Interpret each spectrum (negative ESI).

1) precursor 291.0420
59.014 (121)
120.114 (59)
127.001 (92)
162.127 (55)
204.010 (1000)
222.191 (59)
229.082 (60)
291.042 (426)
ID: Ranked ion formulas (unconfirmed): C10H13Cl2N4O2- 0.13. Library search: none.

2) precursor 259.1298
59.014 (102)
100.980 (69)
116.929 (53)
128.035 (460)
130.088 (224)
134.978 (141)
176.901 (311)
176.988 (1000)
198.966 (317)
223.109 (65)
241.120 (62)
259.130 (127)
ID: Ion C11H19N2O5-, likely [M-H]- of C11H20N2O5; structure open. Some main peaks are unassigned, so the spectrum may be mixed.

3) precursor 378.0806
61.988 (20)
78.959 (21)
96.082 (17) <C6H10N->
113.025 (45) <C5H5O3->
164.036 (35) <C8H6NO3->
164.058 (28)
173.801 (17)
179.059 (242) <C9H9NO3-•>
180.067 (70) <C9H10NO3- (loss of C6H7NaO6)>
202.050 (48) <C9H9NNaO3- (loss of C6H8O6)>
217.003 (21)
219.978 (48)
219.999 (18)
272.056 (19) <C14H10NO5- (loss of CH7NaO4)>
281.853 (51)
296.100 (54)
357.017 (18)
378.081 (1000) <precursor>
ID: Ion C15H17NNaO9-, likely [M+Na-2H]- of C15H19NO9; structure open. Another ion of the same compound would help confirm this.

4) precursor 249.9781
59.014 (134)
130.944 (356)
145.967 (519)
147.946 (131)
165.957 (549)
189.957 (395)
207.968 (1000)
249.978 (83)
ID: Likely inorganic or metal-containing ion.

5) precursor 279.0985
59.014 (136) <C2H3O2->
127.051 (108) <C5H7N2O2- (loss of C8H8O3)>
145.062 (1000) <C5H9N2O3- (loss of C8H6O2)>
219.078 (81) <C11H11N2O3- (loss of C2H4O2)>
279.099 (261) <precursor>
ID: [M-H]- of C13H16N2O5; a weak lead is 3-hydroxyphenylacetoylglutamine, NC(=O)CCC(NC(=O)Cc1cccc(O)c1)C(=O)O or something close to it. Class: Carboxylic acids and derivatives.
Chance of each structure for C13H16N2O5 [M-H]-: 0.12 3-hydroxyphenylacetoylglutamine, NC(=O)CCC(NC(=O)Cc1cccc(O)c1)C(=O)O | 0.04 NC(=O)CCC(NC(=O)Cc1ccc(O)cc1)C(=O)O (in silico) | 0.84 other

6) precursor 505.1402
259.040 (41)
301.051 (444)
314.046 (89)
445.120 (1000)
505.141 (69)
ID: Losses from the precursor: C2H4O2 to 445.120. Ranked ion formulas (unconfirmed): C30H21N2O6- 0.72. The first would be C30H22N2O6 as [M-H]-. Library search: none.

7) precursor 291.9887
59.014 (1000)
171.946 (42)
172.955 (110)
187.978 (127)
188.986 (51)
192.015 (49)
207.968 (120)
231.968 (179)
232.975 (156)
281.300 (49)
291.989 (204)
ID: Likely inorganic or metal-containing ion.

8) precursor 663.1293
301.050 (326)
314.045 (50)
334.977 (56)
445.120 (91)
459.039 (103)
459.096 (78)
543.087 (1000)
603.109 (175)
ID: Losses from the precursor: C2H4O2 to 603.109. Ranked ion formulas (unconfirmed): C32H27N2O12S- 0.11. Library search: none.

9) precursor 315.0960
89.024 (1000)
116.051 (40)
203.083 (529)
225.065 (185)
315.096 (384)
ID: Ranked ion formulas (unconfirmed): C14H14F3N2O3- 0.62. If C14H14F3N2O3-: peaks explained: 225.065 C11H8F3N2-, 203.083 C11H11N2O2-, 116.051 C8H6N-, 89.024 C3H5O3-. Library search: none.

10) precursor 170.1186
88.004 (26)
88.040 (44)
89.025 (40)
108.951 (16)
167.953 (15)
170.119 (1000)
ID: Ion C9H16NO2-, likely [M-H]- of C9H17NO2; structure open.

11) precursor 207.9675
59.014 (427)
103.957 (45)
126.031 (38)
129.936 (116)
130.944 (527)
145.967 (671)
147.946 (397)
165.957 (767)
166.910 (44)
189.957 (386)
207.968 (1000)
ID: Likely inorganic or metal-containing ion.

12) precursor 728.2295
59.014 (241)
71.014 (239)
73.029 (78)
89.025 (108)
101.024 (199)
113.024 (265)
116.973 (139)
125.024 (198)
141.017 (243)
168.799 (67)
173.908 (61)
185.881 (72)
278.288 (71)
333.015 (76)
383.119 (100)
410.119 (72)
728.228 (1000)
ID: No confident formula. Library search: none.

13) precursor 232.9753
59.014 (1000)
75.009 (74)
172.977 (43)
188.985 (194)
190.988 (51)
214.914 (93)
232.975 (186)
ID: Losses from the precursor: CO2 to 188.985. Ranked ion formulas (unconfirmed): C7H5O7S- 0.11. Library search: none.

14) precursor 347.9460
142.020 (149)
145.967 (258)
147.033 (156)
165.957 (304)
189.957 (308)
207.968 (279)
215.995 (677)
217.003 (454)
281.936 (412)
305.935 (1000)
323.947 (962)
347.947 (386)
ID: Likely inorganic or metal-containing ion.

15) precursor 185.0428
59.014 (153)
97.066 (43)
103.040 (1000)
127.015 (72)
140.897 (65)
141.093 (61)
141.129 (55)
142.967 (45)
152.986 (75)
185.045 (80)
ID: No confident formula. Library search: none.

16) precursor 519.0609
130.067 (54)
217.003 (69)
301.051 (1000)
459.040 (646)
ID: Losses from the precursor: C2H4O2 to 459.040. No confident formula. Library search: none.

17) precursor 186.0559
142.066 (1000) <C10H8N- (loss of CO2)>
186.056 (383) <precursor>
ID: Ion formula C11H8NO2-; adduct and structure open. Class: Indoles and derivatives.

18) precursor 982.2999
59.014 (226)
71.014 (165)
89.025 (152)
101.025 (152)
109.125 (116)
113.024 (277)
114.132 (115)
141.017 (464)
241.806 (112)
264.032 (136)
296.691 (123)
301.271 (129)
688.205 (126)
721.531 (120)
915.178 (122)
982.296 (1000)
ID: No confident formula. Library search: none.

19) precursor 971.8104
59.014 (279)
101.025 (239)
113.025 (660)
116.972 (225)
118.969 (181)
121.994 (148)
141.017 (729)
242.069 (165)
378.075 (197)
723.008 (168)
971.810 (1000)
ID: No confident formula. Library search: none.
